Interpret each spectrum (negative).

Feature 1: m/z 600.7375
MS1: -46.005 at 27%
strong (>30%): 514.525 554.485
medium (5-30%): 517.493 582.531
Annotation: Reads as inorganic or metal-containing ion. This scan alone may not settle the call. Estimated probability 0.78. Retention time: 11.4 min. Collision energy 35.

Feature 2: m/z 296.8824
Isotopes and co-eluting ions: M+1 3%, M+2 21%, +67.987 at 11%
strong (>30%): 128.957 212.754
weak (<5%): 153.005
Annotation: Reads as inorganic or metal-containing ion. Estimated probability 0.80. Retention time: 11.3 min. Collision energy 35.

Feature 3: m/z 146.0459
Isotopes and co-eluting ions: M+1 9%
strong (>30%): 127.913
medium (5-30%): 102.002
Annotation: Ion formula probably C5H8NO4-. This scan alone may not settle the call. Much of the strong signal is not assigned to this ion. Retention time: 12.1 min. Collision energy 35.

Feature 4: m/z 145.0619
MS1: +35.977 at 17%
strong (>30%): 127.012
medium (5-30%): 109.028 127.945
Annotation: Ion formula probably C5H9N2O3-. Much of the strong signal is not assigned to this ion. Retention time: 11.8 min. Collision energy 35.

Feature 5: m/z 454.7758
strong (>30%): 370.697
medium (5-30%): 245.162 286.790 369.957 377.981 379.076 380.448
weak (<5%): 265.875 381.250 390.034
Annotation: Reads as inorganic or metal-containing ion. Estimated probability 0.65. Retention time: 11.6 min. Collision energy 35.

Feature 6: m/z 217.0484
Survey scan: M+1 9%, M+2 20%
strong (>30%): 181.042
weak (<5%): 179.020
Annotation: Ion formula probably C6H14ClO6-. This ion alone may not settle the call. Much of the strong signal is not assigned to this ion. Retention time: 12.2 min. Collision energy 35.

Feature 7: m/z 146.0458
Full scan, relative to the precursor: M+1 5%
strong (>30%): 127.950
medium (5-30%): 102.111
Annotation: Ion formula probably C5H8NO4-. This scan alone may not settle the call. Much of the strong signal is not assigned to this ion. Retention time: 12.1 min. Collision energy 35.

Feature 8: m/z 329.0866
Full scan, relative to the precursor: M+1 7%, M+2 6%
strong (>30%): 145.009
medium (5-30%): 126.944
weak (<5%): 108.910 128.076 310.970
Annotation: Candidate ion formulas, none certain: C8H18N4O8P-, score 0.44; C18H15ClFN2O-, score 0.37; C13H12F3N4O3-, score 0.19. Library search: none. Retention time: 11.9 min. Collision energy 35.

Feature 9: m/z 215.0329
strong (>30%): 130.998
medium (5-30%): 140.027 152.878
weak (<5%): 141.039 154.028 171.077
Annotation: Ion formula probably C5H12O7P-. This scan alone may not settle the call. The spectrum may be mixed. Retention time: 11.7 min. Collision energy 35.

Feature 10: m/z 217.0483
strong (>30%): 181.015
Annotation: Ion formula probably C6H14ClO6-. This ion alone may not settle the call. Much of the strong signal is not assigned to this ion. The spectrum may be mixed. Retention time: 12.2 min. Collision energy 35.

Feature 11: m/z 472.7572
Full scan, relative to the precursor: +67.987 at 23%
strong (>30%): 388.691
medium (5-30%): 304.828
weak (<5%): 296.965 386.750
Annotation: Reads as inorganic or metal-containing ion. Estimated probability 0.65. Retention time: 11.1 min. Collision energy 35.

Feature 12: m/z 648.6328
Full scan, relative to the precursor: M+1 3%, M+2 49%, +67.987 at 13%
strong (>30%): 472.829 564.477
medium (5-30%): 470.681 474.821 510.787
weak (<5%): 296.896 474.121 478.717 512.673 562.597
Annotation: Reads as inorganic or metal-containing ion. Estimated probability 0.65. Retention time: 11.0 min. Collision energy 35.

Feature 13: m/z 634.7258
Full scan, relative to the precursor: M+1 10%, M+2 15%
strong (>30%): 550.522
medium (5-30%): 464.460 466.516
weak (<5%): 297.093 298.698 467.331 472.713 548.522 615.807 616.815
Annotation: Reads as inorganic or metal-containing ion. Estimated probability 0.65. Retention time: 11.4 min. Collision energy 35.

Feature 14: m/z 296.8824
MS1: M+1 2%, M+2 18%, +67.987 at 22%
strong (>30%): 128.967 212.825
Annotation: Reads as inorganic or metal-containing ion. Estimated probability 0.80. Retention time: 10.7 min. Collision energy 35.

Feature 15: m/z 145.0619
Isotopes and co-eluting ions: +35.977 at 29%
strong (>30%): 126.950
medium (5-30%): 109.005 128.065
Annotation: Ion formula probably C5H9N2O3-. Much of the strong signal is not assigned to this ion. Retention time: 11.8 min. Collision energy 35.

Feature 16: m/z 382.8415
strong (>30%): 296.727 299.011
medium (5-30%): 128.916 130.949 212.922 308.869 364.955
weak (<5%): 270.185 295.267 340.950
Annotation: Reads as inorganic or metal-containing ion. Estimated probability 0.65. Retention time: 11.5 min. Collision energy 35.

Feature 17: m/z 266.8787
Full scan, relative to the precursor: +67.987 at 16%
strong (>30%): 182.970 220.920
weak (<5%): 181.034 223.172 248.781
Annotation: Reads as inorganic or metal-containing ion. Estimated probability 0.65. Retention time: 11.1 min. Collision energy 35.

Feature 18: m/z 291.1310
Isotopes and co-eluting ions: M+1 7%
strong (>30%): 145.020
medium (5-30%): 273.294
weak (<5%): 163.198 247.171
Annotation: The ion is C10H19N4O6-. This scan alone may not settle the call. Much of the strong signal is not assigned to this ion. Retention time: 11.8 min. Collision energy 35.

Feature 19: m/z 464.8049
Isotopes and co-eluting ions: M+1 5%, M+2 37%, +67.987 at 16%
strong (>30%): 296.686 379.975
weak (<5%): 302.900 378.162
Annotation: Reads as inorganic or metal-containing ion. Estimated probability 0.65. Retention time: 11.3 min. Collision energy 35.

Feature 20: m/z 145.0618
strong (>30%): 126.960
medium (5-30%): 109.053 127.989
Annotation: Ion formula probably C5H9N2O3-. Much of the strong signal is not assigned to this ion. Retention time: 11.8 min. Collision energy 35.

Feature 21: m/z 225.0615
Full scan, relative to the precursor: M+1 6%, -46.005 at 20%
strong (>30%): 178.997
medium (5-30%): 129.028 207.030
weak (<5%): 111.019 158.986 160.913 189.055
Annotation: Ion formula probably C7H13O8-. This scan alone may not settle the call. Much of the strong signal is not assigned to this ion. Retention time: 12.2 min. Collision energy 35.

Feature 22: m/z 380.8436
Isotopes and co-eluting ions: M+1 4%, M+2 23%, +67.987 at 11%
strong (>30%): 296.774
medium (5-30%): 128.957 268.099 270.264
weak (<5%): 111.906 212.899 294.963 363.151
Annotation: Reads as inorganic or metal-containing ion. Estimated probability 0.65. Retention time: 11.2 min. Collision energy 35.

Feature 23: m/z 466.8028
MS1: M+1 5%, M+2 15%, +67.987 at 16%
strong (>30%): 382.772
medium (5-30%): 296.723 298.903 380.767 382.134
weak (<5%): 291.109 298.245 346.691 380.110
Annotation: Reads as inorganic or metal-containing ion. Estimated probability 0.65. Retention time: 11.3 min. Collision energy 35.

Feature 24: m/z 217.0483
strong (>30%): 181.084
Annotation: Ion formula probably C6H14ClO6-. This ion alone may not settle the call. Much of the strong signal is not assigned to this ion. The spectrum may be mixed. Retention time: 12.3 min. Collision energy 35.

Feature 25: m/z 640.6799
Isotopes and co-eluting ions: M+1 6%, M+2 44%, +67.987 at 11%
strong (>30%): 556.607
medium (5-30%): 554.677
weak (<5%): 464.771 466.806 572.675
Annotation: Reads as inorganic or metal-containing ion. Estimated probability 0.65. Retention time: 11.0 min. Collision energy 35.

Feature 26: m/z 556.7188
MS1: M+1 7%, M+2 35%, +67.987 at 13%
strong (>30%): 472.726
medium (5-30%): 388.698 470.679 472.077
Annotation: Reads as inorganic or metal-containing ion. Estimated probability 0.65. Retention time: 10.9 min. Collision energy 35.

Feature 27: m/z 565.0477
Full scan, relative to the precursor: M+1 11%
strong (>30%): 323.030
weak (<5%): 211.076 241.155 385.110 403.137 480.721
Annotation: Tentatively Uridine diphosphate glucose, O=c1nc(O)ccn1C1OC(COP(=O)(O)OP(=O)(O)OC2OC(CO)C(O)C(O)C2O)C(O)C1O or a related isomer (C15H24N2O17P2, [M-H]-). Class: Pyrimidine nucleotides. Estimated probability 0.56. Retention time: 11.2 min. Collision energy 35.
Ranked candidates for C15H24N2O17P2 [M-H]-: Uridine diphosphate glucose, O=c1nc(O)ccn1C1OC(COP(=O)(O)OP(=O)(O)OC2OC(CO)C(O)C(O)C2O)C(O)C1O 56%; O=c1ccn(C2OC(COP(=O)(O)OP(=O)(O)OC3OC(C(O)CO)C(O)C3O)C(O)C2O)c(=O)[nH]1 17%; O=c1ccn(C2OC(COP(=O)(O)OP(=O)(O)OCC3(O)OC(CO)C(O)C3O)C(O)C2O)c(=O)[nH]1 5%; O=c1ccn(C2OC(COP(=O)(O)OP(=O)(O)OC3C(O)C(O)C(O)C(O)C3O)C(O)C2O)c(=O)[nH]1 5%; O=c1ccn(C2OC(COP(=O)(O)OP(=O)(O)OCC3OC(O)C(O)C(O)C3O)C(O)C2O)c(=O)[nH]1 4%; something else 13%

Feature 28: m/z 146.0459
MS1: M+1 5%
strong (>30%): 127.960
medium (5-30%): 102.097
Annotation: Ion formula probably C5H8NO4-. This scan alone may not settle the call. Much of the strong signal is not assigned to this ion. Retention time: 12.1 min. Collision energy 35.

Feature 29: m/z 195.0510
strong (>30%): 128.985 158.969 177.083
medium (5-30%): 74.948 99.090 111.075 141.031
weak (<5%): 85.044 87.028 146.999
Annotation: Ion formula probably C6H11O7-. This scan alone may not settle the call. Much of the strong signal is not assigned to this ion. The spectrum may be mixed. Retention time: 12.1 min. Collision energy 35.

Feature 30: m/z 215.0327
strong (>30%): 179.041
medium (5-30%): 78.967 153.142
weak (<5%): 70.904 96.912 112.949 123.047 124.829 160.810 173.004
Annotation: Ion formula probably C5H12O7P-. Much of the strong signal is not assigned to this ion. The spectrum may be mixed. Retention time: 12.3 min. Collision energy 35.

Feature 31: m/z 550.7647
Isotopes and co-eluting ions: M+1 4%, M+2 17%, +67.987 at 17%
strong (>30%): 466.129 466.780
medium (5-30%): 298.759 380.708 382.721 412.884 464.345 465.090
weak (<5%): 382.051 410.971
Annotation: Reads as inorganic or metal-containing ion. Estimated probability 0.65. Retention time: 10.9 min. Collision energy 35.

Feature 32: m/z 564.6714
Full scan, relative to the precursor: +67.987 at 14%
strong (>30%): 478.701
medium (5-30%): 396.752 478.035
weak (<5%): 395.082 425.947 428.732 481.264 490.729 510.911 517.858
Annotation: Reads as inorganic or metal-containing ion. Estimated probability 0.65. Retention time: 11.0 min. Collision energy 35.

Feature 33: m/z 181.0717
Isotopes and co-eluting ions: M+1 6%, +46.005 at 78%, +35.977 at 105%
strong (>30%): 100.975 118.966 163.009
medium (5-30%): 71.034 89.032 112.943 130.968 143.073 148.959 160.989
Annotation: Ion formula probably C6H13O6-. Much of the strong signal is not assigned to this ion. Retention time: 12.3 min. Collision energy 35.

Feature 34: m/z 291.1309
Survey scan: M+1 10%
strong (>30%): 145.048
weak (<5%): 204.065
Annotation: The ion is C10H19N4O6-. This scan alone may not settle the call. Retention time: 11.9 min. Collision energy 35.

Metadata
Listed for the study as a whole: Petroselinum crispum, blank sample
Instrument: LTQ-FT (Thermo Fisher Scientific)
Sample metadata: cultivar: Paramount; organism: Petroselinum crispum; treatment: greenhouse grown, 34S labeled; tissue: shoot
Dataset: LC-MS analysis of parsley
